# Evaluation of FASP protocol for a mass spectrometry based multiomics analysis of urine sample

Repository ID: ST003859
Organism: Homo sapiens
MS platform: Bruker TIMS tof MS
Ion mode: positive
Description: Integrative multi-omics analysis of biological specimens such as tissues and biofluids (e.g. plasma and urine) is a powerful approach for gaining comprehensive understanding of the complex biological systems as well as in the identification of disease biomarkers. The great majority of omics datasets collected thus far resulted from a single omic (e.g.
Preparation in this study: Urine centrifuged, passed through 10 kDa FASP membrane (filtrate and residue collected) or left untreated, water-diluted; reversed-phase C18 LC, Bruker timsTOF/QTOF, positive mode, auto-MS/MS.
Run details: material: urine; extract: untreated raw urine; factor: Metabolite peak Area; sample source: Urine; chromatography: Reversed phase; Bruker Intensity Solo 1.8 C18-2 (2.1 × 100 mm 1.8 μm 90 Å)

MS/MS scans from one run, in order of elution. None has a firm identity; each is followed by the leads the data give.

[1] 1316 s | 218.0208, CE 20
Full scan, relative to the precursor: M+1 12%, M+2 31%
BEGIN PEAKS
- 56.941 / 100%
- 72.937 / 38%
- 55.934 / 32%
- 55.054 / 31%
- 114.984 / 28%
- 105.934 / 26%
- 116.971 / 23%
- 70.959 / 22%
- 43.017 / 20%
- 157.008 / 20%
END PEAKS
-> Reads as inorganic or metal-containing ion.

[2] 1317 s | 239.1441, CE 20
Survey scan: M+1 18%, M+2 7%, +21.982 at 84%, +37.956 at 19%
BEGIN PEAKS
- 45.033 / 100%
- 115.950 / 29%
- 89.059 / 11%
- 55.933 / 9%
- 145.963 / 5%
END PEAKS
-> Small ions: 89.059 C4H9O2+, 45.033 C2H5O+. Tentative formulas, best first: C17H19O+, score 0.10. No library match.

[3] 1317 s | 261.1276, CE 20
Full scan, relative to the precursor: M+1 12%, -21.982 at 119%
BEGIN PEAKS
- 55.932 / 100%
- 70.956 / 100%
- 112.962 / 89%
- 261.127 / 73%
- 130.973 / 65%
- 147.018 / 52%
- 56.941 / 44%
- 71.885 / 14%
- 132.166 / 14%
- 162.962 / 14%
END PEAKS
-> Best ion formula, uncertain: C10H22NaO6+. This ion alone may not settle the call. Some main peaks are unassigned, so the spectrum may be mixed.

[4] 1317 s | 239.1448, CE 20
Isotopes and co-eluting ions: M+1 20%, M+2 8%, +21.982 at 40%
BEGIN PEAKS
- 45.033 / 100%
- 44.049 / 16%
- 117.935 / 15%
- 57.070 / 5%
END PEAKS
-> Ion C10H23O6+, likely [M+H]+ of C10H22O6; structure open. A better scan would help confirm this.
Annotated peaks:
m/z 57.070 C4H9+
m/z 45.033 C2H5O+
Ranked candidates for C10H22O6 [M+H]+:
pentaethylene glycol, OCCOCCOCCOCCOCCO (46%)
none of these (54%)

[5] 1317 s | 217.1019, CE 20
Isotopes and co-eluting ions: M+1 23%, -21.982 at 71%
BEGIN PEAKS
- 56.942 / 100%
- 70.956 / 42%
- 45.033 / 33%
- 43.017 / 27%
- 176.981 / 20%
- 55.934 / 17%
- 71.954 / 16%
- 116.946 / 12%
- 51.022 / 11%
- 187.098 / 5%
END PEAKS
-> Reads as inorganic or metal-containing ion. A better scan would help confirm this.

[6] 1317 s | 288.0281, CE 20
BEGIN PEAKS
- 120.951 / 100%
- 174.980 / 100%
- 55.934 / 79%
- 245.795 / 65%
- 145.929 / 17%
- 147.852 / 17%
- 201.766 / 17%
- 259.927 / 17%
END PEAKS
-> Reads as inorganic or metal-containing ion. The spectrum may be mixed.

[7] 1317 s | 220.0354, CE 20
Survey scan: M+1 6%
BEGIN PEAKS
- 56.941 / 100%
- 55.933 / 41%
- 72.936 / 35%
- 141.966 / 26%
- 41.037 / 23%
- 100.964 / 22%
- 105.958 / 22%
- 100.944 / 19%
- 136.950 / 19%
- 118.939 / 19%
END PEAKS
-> Reads as inorganic or metal-containing ion.

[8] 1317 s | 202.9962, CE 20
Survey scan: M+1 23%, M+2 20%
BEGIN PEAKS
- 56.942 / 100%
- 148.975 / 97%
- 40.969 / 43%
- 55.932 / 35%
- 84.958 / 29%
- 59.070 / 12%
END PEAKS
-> Reads as inorganic or metal-containing ion.

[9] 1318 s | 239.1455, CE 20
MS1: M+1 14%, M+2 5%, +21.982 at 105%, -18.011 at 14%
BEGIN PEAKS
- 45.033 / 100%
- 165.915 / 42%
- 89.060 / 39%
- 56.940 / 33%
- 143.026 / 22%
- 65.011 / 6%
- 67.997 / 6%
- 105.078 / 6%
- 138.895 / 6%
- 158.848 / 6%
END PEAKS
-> Ion C10H23O6+, likely [M+H]+ of C10H22O6; structure open. A better scan would help confirm this.
Annotated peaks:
m/z 89.060 C4H9O2+
m/z 45.033 C2H5O+
Ranked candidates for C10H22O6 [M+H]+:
pentaethylene glycol, OCCOCCOCCOCCOCCO (46%)
none of these (54%)

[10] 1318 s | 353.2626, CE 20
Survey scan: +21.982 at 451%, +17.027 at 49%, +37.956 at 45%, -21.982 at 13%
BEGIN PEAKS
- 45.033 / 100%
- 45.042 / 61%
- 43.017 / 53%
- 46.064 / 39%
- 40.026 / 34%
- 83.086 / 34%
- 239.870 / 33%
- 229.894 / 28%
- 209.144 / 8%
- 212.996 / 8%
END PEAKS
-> Best ion formula, uncertain: C21H37O4+. This ion alone may not settle the call. Some main peaks are unassigned, so the spectrum may be mixed.

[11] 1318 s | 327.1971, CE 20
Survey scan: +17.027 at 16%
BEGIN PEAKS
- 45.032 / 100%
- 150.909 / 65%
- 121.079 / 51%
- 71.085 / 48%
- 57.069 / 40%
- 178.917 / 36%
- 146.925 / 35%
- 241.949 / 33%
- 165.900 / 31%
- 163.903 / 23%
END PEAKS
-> Small ions: 71.085 C5H11+, 57.069 C4H9+, 45.032 C2H5O+. No formula scored well. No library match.

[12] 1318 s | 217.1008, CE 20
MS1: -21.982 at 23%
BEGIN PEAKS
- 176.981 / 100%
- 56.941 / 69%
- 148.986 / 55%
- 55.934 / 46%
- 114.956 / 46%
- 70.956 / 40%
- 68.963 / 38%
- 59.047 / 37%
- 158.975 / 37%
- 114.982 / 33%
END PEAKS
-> Reads as inorganic or metal-containing ion. A better scan would help confirm this.

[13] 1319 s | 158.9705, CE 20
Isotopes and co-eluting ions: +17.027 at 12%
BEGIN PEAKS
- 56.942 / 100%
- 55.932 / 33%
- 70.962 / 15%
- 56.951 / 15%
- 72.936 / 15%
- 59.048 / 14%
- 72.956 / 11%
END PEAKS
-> Reads as inorganic or metal-containing ion.

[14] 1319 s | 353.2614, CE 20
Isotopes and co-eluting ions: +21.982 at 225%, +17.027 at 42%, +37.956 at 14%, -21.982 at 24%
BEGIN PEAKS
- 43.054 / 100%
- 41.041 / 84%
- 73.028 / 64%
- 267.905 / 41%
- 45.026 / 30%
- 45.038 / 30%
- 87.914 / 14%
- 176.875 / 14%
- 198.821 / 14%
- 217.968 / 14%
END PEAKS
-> Small ions: 73.028 C3H5O2+, 43.054 C3H7+. No formula scored well. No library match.

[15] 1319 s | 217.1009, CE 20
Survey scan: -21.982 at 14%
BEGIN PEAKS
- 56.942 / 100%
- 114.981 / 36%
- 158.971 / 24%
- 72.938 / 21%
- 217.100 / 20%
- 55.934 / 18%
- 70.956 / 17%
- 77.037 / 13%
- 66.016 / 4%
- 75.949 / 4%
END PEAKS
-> Reads as inorganic or metal-containing ion.

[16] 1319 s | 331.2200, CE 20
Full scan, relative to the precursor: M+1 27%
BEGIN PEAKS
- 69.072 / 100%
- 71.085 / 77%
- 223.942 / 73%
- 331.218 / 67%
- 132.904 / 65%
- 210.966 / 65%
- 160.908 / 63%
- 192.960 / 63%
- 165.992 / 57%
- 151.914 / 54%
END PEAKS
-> Small ions: 71.085 C5H11+. No formula scored well. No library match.

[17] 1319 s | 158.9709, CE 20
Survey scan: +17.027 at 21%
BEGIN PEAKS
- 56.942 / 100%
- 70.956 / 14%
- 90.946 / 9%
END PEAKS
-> Reads as inorganic or metal-containing ion.

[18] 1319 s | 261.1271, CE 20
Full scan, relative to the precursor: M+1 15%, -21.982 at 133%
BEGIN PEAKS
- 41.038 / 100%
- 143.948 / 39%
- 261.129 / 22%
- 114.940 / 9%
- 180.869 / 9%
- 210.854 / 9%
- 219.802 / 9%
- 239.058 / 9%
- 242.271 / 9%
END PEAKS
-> Ion C10H22NaO6+, likely [M+Na]+ of C10H22O6; structure open. This ion alone may not settle the call.
Annotated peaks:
m/z 261.129 C10H22NaO6+ precursor
m/z 41.038 C3H5+

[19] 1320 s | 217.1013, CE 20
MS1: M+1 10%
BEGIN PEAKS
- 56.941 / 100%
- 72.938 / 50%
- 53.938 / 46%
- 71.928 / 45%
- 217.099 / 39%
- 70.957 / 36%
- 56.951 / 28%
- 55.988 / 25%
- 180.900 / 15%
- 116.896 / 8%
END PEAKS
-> Reads as inorganic or metal-containing ion. A better scan would help confirm this.

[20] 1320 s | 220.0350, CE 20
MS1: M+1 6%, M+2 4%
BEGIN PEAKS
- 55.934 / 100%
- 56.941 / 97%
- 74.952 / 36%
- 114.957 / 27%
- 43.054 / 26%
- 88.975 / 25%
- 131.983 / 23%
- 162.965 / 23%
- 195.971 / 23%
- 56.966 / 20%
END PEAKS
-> Reads as inorganic or metal-containing ion.

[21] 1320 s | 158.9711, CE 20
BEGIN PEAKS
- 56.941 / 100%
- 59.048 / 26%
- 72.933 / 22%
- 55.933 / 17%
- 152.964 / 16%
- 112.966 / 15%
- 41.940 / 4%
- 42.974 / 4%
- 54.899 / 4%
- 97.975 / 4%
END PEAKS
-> Reads as inorganic or metal-containing ion. A better scan would help confirm this.

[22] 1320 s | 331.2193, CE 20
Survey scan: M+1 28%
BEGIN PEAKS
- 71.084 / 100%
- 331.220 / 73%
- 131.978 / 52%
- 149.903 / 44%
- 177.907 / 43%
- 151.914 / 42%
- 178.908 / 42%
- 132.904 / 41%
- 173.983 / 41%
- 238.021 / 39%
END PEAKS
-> Small ions: 71.084 C5H11+. No formula scored well. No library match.

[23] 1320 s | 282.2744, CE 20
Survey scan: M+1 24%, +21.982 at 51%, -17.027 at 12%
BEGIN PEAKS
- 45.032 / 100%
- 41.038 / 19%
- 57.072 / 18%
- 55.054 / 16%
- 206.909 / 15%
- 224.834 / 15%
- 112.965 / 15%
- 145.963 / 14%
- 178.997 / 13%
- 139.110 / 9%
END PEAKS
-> Best ion formula, uncertain: C18H36NO+. A better scan would help confirm this.
Annotated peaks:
m/z 139.110 C9H15O+
m/z 55.054 C4H7+
m/z 45.032 C2H5O+
m/z 41.038 C3H5+

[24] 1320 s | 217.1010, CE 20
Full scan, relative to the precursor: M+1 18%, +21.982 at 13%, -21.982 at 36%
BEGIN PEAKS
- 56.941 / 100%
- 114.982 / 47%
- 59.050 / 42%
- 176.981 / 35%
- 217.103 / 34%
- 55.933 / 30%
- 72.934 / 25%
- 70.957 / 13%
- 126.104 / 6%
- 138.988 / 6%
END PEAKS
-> Reads as inorganic or metal-containing ion. A better scan would help confirm this.

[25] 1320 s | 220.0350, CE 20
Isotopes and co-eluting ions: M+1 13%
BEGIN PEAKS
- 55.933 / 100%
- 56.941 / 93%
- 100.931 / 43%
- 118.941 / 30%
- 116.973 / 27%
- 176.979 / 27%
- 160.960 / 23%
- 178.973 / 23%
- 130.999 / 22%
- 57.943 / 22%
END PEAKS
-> Reads as inorganic or metal-containing ion.

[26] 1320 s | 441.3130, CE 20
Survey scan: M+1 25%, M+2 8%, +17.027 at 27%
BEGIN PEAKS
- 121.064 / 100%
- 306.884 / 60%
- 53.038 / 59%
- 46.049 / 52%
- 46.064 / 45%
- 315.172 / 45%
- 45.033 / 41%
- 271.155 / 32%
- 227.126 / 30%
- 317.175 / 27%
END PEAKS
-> Best ion formula, uncertain: C25H45O6+. A better scan would help confirm this. Some main peaks are unassigned, so the spectrum may be mixed.

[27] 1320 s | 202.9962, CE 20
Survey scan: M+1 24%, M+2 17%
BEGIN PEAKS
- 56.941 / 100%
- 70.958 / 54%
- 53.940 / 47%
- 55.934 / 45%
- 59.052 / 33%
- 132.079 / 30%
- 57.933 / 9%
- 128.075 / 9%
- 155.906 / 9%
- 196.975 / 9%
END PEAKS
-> Reads as inorganic or metal-containing ion.

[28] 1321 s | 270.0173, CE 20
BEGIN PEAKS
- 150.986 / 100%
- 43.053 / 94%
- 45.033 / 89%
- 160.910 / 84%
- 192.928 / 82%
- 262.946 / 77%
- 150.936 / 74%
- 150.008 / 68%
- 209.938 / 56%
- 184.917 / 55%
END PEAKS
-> Reads as inorganic or metal-containing ion.

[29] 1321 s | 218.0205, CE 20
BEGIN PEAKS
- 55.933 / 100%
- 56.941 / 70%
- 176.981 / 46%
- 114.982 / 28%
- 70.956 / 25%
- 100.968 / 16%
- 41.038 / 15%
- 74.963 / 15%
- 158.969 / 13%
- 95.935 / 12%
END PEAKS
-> Reads as inorganic or metal-containing ion.

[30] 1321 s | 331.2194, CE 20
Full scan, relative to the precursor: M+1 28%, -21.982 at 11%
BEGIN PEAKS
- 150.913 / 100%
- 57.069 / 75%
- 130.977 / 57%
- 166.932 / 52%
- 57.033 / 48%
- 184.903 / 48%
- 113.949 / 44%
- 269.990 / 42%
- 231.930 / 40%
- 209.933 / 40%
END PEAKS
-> Small ions: 57.069 C4H9+, 57.033 C3H5O+. No formula scored well. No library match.

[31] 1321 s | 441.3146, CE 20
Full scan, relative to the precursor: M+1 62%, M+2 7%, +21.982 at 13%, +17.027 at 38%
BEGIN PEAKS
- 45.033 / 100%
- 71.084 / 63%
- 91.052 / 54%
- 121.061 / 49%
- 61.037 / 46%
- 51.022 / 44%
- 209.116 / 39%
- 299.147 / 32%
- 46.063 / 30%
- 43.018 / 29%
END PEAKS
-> Small ions: 71.084 C5H11+, 46.063 C2H8N+, 45.033 C2H5O+, 43.018 C2H3O+. No formula scored well. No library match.

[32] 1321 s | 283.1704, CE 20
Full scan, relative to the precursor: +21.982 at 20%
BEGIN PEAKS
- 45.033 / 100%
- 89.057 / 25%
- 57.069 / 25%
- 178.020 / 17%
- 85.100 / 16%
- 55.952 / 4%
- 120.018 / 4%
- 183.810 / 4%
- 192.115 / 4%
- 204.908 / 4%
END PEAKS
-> Small ions: 85.100 C6H13+, 57.069 C4H9+, 45.033 C2H5O+. No formula scored well. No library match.

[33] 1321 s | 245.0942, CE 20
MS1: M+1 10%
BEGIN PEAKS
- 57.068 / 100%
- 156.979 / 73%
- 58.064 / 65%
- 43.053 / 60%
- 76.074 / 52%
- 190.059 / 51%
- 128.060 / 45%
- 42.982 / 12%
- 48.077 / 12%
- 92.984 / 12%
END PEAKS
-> Small ions: 76.074 C3H10NO+, 58.064 C3H8N+, 57.068 C4H9+, 43.053 C3H7+. No formula scored well. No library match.

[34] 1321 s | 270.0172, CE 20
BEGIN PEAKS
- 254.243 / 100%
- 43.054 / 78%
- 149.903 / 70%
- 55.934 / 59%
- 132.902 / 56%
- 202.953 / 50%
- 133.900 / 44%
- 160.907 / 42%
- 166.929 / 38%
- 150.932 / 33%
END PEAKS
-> Reads as inorganic or metal-containing ion. The spectrum may be mixed.
